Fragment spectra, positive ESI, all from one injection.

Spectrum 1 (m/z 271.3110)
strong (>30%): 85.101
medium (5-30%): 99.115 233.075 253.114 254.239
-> Ion formula probably C17H39N2+. RT 610 s.
Peak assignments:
  85.101 = C6H13+

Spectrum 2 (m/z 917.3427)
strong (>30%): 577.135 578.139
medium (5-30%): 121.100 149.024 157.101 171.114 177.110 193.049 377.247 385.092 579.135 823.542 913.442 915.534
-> By mass alone: 157.101 C12H13+, 121.100 C9H13+. Formula: undetermined. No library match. RT 359 s.

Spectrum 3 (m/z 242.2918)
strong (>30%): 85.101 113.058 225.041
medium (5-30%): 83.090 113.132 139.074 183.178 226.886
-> Formula: undetermined. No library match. RT 495 s.

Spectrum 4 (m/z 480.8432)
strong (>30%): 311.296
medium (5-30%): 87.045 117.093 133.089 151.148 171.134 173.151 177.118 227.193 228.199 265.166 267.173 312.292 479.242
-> By mass alone: 151.148 C11H19+, 87.045 C4H7O2+. Formula: undetermined. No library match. RT 470 s.

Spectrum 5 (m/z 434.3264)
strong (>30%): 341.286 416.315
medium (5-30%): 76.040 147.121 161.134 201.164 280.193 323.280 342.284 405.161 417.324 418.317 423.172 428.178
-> [M+H]+ of C26H43NO4; probably Glycolithocholic acid, CC(CCC(=O)NCC(=O)O)C1CCC2C3CCC4CC(O)CCC4(C)C3CCC12C or a near isomer. This scan alone may not settle the call. RT 314 s.
Peak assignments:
  76.040 = C2H6NO2+
  201.164 = C15H21+
  416.315 = C26H42NO3+
  417.324 = C26H43NO3+•
Candidates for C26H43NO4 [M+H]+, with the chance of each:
  Glycolithocholic acid, CC(CCC(=O)NCC(=O)O)C1CCC2C3CCC4CC(O)CCC4(C)C3CCC12C, p=0.31
  other, p=0.69

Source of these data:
Sample origin: Homo sapiens
Acquired on: maXis
Study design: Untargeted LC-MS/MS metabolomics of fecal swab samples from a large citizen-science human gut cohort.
Clinical group: healthy
Extract: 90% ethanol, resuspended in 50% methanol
Material: feces
Project: AmericanGut3K dataset
